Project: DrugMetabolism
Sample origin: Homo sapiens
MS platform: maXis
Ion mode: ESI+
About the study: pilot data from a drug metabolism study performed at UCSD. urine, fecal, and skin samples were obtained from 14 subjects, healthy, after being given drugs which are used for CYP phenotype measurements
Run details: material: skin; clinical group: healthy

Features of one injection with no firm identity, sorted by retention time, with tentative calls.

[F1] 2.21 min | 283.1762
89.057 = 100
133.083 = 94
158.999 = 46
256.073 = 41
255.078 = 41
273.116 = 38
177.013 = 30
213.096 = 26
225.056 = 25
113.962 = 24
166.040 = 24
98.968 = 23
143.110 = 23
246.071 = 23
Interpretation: Composition C12H27O7+; not identified further. This scan alone may not settle the call. Some main peaks are unassigned, so the spectrum may be mixed.

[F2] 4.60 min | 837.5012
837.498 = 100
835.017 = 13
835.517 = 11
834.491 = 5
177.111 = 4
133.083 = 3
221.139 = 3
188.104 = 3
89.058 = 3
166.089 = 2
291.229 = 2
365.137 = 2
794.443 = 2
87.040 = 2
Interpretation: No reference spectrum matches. Formula: undetermined. Low-mass fragments fit 89.058 C4H9O2+. Commonly read as 89.058 (polyethylene glycol unit), though other structures fit.

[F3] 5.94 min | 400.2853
262.143 = 100 C15H20NO3+
146.059 = 30 C9H8NO+
400.288 = 16
338.342 = 15
383.337 = 15
220.134 = 14 C13H18NO2+
263.152 = 13
164.069 = 11 C9H10NO2+
384.330 = 11
339.343 = 8
115.961 = 8
177.980 = 6
181.105 = 6
384.300 = 6
Interpretation: Tentative composition C25H38NO3+.

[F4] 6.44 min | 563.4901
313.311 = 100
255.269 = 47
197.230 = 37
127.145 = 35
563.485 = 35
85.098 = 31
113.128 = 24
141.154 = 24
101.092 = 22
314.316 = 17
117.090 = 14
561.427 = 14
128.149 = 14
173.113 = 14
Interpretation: Tentative composition C32H67O7+. This scan alone may not settle the call. Some main peaks are unassigned, so the spectrum may be mixed.

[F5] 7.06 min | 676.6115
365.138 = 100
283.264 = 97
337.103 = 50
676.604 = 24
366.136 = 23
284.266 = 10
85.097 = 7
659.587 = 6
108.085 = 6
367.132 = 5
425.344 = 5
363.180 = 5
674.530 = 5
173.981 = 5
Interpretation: Tentative composition C39H82NO7+.

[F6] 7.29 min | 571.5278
283.264 = 100 C18H35O2+
284.267 = 34
413.367 = 13
365.139 = 12
307.228 = 11
421.234 = 11
299.260 = 10
388.334 = 9
552.078 = 9
205.003 = 9
404.367 = 9
569.325 = 8
124.079 = 8
83.016 = 7
Interpretation: Tentative composition C35H71O5+.
Candidates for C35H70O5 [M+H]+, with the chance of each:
  2-[2-(2-tridecoxyethoxy)ethoxy]ethyl hexadecanoate, CCCCCCCCCCCCCCCC(=O)OCCOCCOCCOCCCCCCCCCCCCC 15%
  other 85%
